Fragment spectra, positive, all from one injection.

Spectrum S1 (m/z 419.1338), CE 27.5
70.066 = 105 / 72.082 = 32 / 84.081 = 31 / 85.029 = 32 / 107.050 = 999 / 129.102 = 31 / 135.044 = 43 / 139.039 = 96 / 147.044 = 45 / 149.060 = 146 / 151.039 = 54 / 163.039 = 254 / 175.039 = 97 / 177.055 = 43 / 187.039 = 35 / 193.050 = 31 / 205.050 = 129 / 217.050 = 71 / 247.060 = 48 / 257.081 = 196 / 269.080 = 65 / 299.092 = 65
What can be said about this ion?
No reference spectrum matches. Formula: undetermined. Mass differences fit C6H10O5 to 257.081. Fragments with one fitting formula: 139.039 C7H7O3+, 107.050 C7H7O+.

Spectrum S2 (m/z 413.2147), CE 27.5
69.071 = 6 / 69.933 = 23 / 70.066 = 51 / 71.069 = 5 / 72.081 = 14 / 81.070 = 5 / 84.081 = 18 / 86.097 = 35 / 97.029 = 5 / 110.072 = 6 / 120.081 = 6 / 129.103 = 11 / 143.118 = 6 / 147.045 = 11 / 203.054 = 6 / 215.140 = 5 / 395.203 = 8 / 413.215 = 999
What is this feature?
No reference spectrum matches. Formula: undetermined. Fragments with one fitting formula: 143.118 C7H15N2O+, 129.103 C6H13N2O+, 120.081 C8H10N+, 110.072 C5H8N3+, 97.029 C5H5O2+, 84.081 C5H10N+, 81.070 C6H9+, 72.081 C4H10N+. Often a marker: 84.081 (lysine or pipecolate immonium); isomers are possible.

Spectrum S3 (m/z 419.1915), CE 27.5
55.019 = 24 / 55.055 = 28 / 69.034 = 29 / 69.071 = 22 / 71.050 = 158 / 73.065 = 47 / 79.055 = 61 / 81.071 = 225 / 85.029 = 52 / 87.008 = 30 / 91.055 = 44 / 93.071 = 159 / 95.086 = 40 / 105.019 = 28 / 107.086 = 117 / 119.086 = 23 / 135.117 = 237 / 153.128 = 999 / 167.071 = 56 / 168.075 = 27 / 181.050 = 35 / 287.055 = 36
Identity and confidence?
Likely formula C19H30O10 ([M+H]+, ion C19H31O10+). Confidence 0.80.
Assigned peaks: m/z 71.050 C4H7O+; m/z 73.065 C4H9O+; m/z 79.055 C6H7+; m/z 81.071 C6H9+; m/z 85.029 C4H5O2+; m/z 91.055 C7H7+; m/z 93.071 C7H9+; m/z 95.086 C7H11+; m/z 107.086 C8H11+; m/z 135.117 C10H15+; m/z 153.128 C10H17O+; m/z 167.071 C9H11O3+

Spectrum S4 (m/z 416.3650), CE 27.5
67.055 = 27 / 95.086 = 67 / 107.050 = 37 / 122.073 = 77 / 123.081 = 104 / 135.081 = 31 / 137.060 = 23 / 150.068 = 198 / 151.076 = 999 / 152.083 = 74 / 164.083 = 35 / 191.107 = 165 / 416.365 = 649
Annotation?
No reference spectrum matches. Formula: undetermined. Fragments with one fitting formula: 123.081 C8H11O+, 95.086 C7H11+.

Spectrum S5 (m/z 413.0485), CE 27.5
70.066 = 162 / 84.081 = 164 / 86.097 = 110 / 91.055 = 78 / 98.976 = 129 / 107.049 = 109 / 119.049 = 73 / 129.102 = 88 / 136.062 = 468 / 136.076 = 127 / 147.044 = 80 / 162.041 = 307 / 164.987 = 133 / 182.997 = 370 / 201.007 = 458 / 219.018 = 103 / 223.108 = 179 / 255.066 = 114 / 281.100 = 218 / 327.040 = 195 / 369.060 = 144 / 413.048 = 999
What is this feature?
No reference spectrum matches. Formula: undetermined. Mass differences fit CO2 to 369.060. Fragments with one fitting formula: 162.041 C6H4N5O+, 136.076 C8H10NO+, 136.062 C5H6N5+, 129.102 C6H13N2O+, 107.049 C7H7O+, 91.055 C7H7+, 86.097 C5H12N+, 84.081 C5H10N+. Often a marker: 136.076 (tyrosine immonium), 136.062 (protonated adenine), 91.055 (benzyl or tropylium); isomers are possible.

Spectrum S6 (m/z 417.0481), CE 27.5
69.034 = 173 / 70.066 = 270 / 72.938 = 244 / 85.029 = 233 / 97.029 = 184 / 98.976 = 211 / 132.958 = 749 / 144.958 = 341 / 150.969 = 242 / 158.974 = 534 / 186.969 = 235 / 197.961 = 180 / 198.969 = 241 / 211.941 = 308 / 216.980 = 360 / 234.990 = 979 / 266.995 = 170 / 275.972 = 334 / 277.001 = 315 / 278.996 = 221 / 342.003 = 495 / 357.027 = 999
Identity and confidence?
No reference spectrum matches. Formula: undetermined. Mass differences fit C2H4O2 to 357.027. Fragments with one fitting formula: 97.029 C5H5O2+, 85.029 C4H5O2+.

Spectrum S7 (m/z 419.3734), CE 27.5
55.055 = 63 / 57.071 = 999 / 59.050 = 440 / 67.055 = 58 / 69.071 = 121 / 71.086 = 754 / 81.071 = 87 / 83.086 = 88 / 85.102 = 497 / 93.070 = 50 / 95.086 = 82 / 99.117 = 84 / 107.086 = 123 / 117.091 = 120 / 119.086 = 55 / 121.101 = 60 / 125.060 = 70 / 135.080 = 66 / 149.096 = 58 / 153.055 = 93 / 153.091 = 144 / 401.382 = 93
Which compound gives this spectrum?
Ion formula probably C24H51O5+. Confidence 0.55.
Assigned peaks: m/z 55.055 C4H7+; m/z 57.071 C4H9+; m/z 59.050 C3H7O+; m/z 67.055 C5H7+; m/z 69.071 C5H9+; m/z 71.086 C5H11+; m/z 81.071 C6H9+; m/z 83.086 C6H11+; m/z 85.102 C6H13+; m/z 93.070 C7H9+; m/z 95.086 C7H11+; m/z 99.117 C7H15+; m/z 107.086 C8H11+; m/z 117.091 C6H13O2+; m/z 119.086 C9H11+; m/z 121.101 C9H13+; m/z 125.060 C7H9O2+; m/z 135.080 C9H11O+; m/z 149.096 C10H13O+; m/z 153.091 C9H13O2+
Ranked candidates for C24H50O5 [M+H]+: CCCCCCCCCCCCOCC(C)OCC(C)OCC(C)OCC(C)O (0.37); 2-[2-[2-(2-dodecoxypropoxy)propoxy]propoxy]propan-1-ol, CCCCCCCCCCCCOC(C)COC(C)COC(C)COC(C)CO (0.05); not listed (0.58)

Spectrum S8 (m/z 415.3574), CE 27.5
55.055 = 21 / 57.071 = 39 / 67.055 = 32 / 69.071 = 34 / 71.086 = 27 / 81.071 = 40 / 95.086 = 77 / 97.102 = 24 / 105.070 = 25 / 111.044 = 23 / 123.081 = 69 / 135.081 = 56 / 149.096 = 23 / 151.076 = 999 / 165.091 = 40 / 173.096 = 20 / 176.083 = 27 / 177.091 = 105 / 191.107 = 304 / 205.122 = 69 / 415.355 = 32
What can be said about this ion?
Ion formula probably C28H47O2+. The call may need more than this one scan. Confidence 0.53.
Assigned peaks: m/z 81.071 C6H9+; m/z 95.086 C7H11+; m/z 123.081 C8H11O+; m/z 135.081 C9H11O+; m/z 151.076 C9H11O2+; m/z 165.091 C10H13O2+; m/z 177.091 C11H13O2+; m/z 191.107 C12H15O2+; m/z 205.122 C13H17O2+; m/z 415.355 C28H47O2+ (precursor)

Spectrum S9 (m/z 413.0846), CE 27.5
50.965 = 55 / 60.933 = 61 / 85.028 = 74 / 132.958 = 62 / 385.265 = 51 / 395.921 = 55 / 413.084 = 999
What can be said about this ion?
Reads as inorganic or metal-containing ion. Confidence 0.65.

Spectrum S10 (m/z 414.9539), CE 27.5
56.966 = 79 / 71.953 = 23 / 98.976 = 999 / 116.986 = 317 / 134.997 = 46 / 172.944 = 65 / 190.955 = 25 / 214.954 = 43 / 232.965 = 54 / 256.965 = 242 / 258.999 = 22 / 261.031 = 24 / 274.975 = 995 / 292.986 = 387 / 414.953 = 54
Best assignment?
Reads as inorganic or metal-containing ion. Confidence 0.80.

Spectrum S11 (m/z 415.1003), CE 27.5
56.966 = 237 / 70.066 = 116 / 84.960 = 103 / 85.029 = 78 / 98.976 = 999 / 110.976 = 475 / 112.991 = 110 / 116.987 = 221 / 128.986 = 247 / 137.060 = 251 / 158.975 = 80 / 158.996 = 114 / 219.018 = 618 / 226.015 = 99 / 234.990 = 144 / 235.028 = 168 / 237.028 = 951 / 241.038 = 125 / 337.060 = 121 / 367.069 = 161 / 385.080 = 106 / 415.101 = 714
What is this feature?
Reads as calcium adduct ion (CaC12H25NO12+). Confidence 0.55.

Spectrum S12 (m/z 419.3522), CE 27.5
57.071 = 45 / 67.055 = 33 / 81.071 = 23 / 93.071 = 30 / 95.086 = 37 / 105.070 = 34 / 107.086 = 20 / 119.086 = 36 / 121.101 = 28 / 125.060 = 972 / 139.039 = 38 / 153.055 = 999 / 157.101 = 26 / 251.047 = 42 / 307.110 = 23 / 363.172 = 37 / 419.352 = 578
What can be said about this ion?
Ion formula probably C27H47O3+. Confidence 0.86.
Assigned peaks: m/z 57.071 C4H9+; m/z 125.060 C7H9O2+; m/z 153.055 C8H9O3+; m/z 419.352 C27H47O3+ (precursor)

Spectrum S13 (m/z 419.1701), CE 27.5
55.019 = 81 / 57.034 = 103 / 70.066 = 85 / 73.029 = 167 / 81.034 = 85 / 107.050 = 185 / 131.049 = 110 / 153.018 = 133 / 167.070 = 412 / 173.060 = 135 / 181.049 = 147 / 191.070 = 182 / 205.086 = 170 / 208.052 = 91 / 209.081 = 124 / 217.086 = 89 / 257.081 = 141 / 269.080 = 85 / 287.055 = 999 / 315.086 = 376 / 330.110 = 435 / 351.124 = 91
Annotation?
Likely syringaresinol, COc1cc(C2OCC3C(c4cc(OC)c(O)c(OC)c4)OCC23)cc(OC)c1O or a close isomer (C22H26O8, [M+H]+). Confidence 0.73.
Assigned peaks: m/z 55.019 C3H3O+; m/z 57.034 C3H5O+; m/z 73.029 C3H5O2+; m/z 81.034 C5H5O+; m/z 107.050 C7H7O+; m/z 131.049 C9H7O+; m/z 153.018 C7H5O4+; m/z 167.070 C9H11O3+; m/z 173.060 C11H9O2+; m/z 181.049 C9H9O4+; m/z 191.070 C11H11O3+; m/z 205.086 C12H13O3+; m/z 209.081 C11H13O4+; m/z 217.086 C13H13O3+; m/z 257.081 C15H13O4+; m/z 287.055 C15H11O6+; m/z 351.124 C21H19O5+ (CH8O3 lost)
Ranked candidates for C22H26O8 [M+H]+: syringaresinol, COc1cc(C2OCC3C(c4cc(OC)c(O)c(OC)c4)OCC23)cc(OC)c1O (0.46); not listed (0.54)

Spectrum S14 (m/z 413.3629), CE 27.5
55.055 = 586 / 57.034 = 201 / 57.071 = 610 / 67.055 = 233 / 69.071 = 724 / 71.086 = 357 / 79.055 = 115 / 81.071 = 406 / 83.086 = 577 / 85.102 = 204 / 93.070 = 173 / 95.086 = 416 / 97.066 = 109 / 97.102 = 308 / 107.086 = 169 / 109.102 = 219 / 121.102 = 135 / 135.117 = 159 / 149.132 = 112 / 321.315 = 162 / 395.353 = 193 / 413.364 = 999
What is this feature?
Composition C25H49O4+; not identified further. Confidence 1.00.
Assigned peaks: m/z 55.055 C4H7+; m/z 57.034 C3H5O+; m/z 57.071 C4H9+; m/z 67.055 C5H7+; m/z 69.071 C5H9+; m/z 71.086 C5H11+; m/z 79.055 C6H7+; m/z 81.071 C6H9+; m/z 83.086 C6H11+; m/z 85.102 C6H13+; m/z 93.070 C7H9+; m/z 95.086 C7H11+; m/z 97.066 C6H9O+; m/z 97.102 C7H13+; m/z 107.086 C8H11+; m/z 109.102 C8H13+; m/z 121.102 C9H13+; m/z 135.117 C10H15+; m/z 149.132 C11H17+; m/z 321.315 C22H41O+ (C3H8O3 lost); m/z 395.353 C25H47O3+ (H2O lost); m/z 413.364 C25H49O4+ (precursor)

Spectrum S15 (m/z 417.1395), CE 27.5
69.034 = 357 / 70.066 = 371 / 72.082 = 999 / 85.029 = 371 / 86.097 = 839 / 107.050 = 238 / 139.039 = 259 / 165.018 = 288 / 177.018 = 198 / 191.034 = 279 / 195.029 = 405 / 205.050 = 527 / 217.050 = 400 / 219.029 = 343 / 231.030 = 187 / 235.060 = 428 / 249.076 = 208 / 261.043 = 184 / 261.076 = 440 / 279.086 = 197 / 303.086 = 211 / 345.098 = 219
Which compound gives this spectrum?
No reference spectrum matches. Formula: undetermined. Fragments with one fitting formula: 165.018 C8H5O4+, 139.039 C7H7O3+, 107.050 C7H7O+, 86.097 C5H12N+, 85.029 C4H5O2+. Often a marker: 86.097 (leucine or isoleucine immonium); isomers are possible.

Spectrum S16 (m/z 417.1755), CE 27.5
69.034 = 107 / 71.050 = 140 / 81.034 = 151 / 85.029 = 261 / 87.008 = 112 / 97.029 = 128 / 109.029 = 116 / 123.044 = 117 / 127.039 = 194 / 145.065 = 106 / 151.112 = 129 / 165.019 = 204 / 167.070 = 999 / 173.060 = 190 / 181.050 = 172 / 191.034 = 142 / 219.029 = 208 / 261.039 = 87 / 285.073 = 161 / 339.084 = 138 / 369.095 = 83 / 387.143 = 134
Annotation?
Ion formula probably C19H29O10+. Confidence 0.85.
Assigned peaks: m/z 69.034 C4H5O+; m/z 71.050 C4H7O+; m/z 81.034 C5H5O+; m/z 85.029 C4H5O2+; m/z 87.008 C3H3O3+; m/z 97.029 C5H5O2+; m/z 109.029 C6H5O2+; m/z 123.044 C7H7O2+; m/z 127.039 C6H7O3+; m/z 145.065 C10H9O+; m/z 151.112 C10H15O+; m/z 165.019 C8H5O4+; m/z 167.070 C9H11O3+; m/z 173.060 C11H9O2+; m/z 181.050 C9H9O4+; m/z 191.034 C10H7O4+; m/z 219.029 C11H7O5+

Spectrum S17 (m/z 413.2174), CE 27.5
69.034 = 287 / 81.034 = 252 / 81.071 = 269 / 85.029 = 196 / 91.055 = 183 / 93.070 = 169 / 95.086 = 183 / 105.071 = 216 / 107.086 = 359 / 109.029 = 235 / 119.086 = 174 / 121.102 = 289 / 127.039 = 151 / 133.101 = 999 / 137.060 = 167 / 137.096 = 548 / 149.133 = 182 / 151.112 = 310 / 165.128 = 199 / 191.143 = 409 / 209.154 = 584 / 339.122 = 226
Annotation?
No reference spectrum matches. Formula: undetermined. Fragments with one fitting formula: 165.128 C11H17O+, 151.112 C10H15O+, 149.133 C11H17+, 137.096 C9H13O+, 133.101 C10H13+, 127.039 C6H7O3+, 121.102 C9H13+, 119.086 C9H11+, 109.029 C6H5O2+, 107.086 C8H11+, 105.071 C8H9+, 95.086 C7H11+, 93.070 C7H9+, 91.055 C7H7+, 85.029 C4H5O2+, 81.034 C5H5O+. Often a marker: 91.055 (benzyl or tropylium); isomers are possible.

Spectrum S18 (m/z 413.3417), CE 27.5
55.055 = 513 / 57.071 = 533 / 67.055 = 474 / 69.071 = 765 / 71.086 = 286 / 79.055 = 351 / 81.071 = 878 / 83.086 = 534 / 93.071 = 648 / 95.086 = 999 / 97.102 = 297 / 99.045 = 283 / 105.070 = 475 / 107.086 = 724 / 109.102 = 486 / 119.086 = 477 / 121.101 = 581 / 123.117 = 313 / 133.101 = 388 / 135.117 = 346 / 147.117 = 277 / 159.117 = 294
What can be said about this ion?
Ion formula probably C28H45O2+. Confidence 0.76.
Assigned peaks: m/z 55.055 C4H7+; m/z 57.071 C4H9+; m/z 67.055 C5H7+; m/z 69.071 C5H9+; m/z 71.086 C5H11+; m/z 79.055 C6H7+; m/z 81.071 C6H9+; m/z 83.086 C6H11+; m/z 93.071 C7H9+; m/z 95.086 C7H11+; m/z 97.102 C7H13+; m/z 99.045 C5H7O2+; m/z 105.070 C8H9+; m/z 107.086 C8H11+; m/z 109.102 C8H13+; m/z 119.086 C9H11+; m/z 121.101 C9H13+; m/z 123.117 C9H15+; m/z 133.101 C10H13+; m/z 135.117 C10H15+; m/z 147.117 C11H15+; m/z 159.117 C12H15+

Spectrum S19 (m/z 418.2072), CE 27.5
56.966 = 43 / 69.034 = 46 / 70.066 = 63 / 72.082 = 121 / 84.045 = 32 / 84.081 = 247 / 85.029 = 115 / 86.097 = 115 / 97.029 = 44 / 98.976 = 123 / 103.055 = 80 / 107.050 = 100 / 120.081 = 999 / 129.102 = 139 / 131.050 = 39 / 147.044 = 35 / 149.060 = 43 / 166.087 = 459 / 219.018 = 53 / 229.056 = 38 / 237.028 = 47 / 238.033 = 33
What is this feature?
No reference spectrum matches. Candidate ion formulas, none certain: C19H32NO9+ 0.67. Assuming C19H32NO9+: fragment formulas: 166.087 C9H12NO2+, 149.060 C9H9O2+, 107.050 C7H7O+, 103.055 C8H7+, 97.029 C5H5O2+, 85.029 C4H5O2+, 69.034 C4H5O+.

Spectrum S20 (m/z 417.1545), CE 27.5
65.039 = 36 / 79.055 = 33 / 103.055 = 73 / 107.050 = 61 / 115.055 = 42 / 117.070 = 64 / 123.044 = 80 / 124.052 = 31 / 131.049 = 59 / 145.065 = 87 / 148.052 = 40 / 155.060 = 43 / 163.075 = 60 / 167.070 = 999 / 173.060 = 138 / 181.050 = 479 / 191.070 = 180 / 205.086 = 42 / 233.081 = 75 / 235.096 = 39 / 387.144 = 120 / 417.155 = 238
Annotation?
Tentatively Ciwujiatone, COc1cc(C(=O)C2COC(c3cc(OC)c(O)c(OC)c3)C2CO)cc(OC)c1O (C22H26O9, [M+H-H2O]+). Class: Furanoid lignans. Confidence 0.57.
Assigned peaks: m/z 103.055 C8H7+; m/z 107.050 C7H7O+; m/z 115.055 C9H7+; m/z 117.070 C9H9+; m/z 123.044 C7H7O2+; m/z 131.049 C9H7O+; m/z 145.065 C10H9O+; m/z 163.075 C10H11O2+; m/z 167.070 C9H11O3+; m/z 173.060 C11H9O2+; m/z 181.050 C9H9O4+; m/z 191.070 C11H11O3+; m/z 205.086 C12H13O3+; m/z 233.081 C13H13O4+; m/z 387.144 C21H23O7+ (CH2O lost); m/z 417.155 C22H25O8+ (precursor)
Ranked candidates for C22H26O9 [M+H-H2O]+: Ciwujiatone, COc1cc(C(=O)C2COC(c3cc(OC)c(O)c(OC)c3)C2CO)cc(OC)c1O (0.57); COc1cc(C2OCC3C2COC3(O)c2cc(OC)c(O)c(OC)c2)cc(OC)c1O (in silico) (0.03); not listed (0.40)

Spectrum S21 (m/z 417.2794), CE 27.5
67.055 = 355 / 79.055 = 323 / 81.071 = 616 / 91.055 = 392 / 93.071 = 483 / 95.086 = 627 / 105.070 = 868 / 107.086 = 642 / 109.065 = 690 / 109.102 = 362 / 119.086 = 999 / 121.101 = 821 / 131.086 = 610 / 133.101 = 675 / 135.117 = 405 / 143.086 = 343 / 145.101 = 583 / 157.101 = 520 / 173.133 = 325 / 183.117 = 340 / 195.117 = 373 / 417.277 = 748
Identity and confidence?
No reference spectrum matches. Candidate ion formulas, none certain: C29H37O2+ 0.89. Assuming C29H37O2+: assigned ions: 195.117 C15H15+, 183.117 C14H15+, 173.133 C13H17+, 157.101 C12H13+, 145.101 C11H13+, 143.086 C11H11+, 135.117 C10H15+, 133.101 C10H13+, 131.086 C10H11+, 121.101 C9H13+, 119.086 C9H11+, 109.102 C8H13+, 109.065 C7H9O+, 107.086 C8H11+, 105.070 C8H9+, 95.086 C7H11+, 93.071 C7H9+, 91.055 C7H7+, 81.071 C6H9+, 79.055 C6H7+, 67.055 C5H7+.

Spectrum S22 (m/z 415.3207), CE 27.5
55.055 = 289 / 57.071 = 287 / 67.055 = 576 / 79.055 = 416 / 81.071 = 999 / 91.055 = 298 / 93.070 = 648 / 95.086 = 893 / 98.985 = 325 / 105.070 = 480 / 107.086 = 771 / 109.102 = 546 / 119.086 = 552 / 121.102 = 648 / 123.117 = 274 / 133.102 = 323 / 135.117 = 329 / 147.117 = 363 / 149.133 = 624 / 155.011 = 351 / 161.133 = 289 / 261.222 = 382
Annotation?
Likely formula C27H42O3 ([M+H]+, ion C27H43O3+). Confidence 0.73.
Assigned peaks: m/z 55.055 C4H7+; m/z 57.071 C4H9+; m/z 67.055 C5H7+; m/z 79.055 C6H7+; m/z 81.071 C6H9+; m/z 91.055 C7H7+; m/z 93.070 C7H9+; m/z 95.086 C7H11+; m/z 105.070 C8H9+; m/z 107.086 C8H11+; m/z 109.102 C8H13+; m/z 119.086 C9H11+; m/z 121.102 C9H13+; m/z 123.117 C9H15+; m/z 133.102 C10H13+; m/z 135.117 C10H15+; m/z 147.117 C11H15+; m/z 149.133 C11H17+; m/z 161.133 C12H17+; m/z 261.222 C18H29O+
Ranked candidates for C27H42O3 [M+H]+: CC1(C)C(O)CCC2(C)C1CCC1(C)C2CCC2C3C4CCC3(CCC21C)C(=O)O4 (0.19); Cabralealactone, CC1(C2CCC3(C)C2CCC2C4(C)CCC(=O)C(C)(C)C4CCC23C)CCC(=O)O1 (0.19); not listed (0.62)

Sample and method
Species named by the depositors: Arundina graminifolia
Acquired on: Q Exactive
Dataset: Reference metabolome of Arundina graminifolia, several tissues, redundant spectra removed
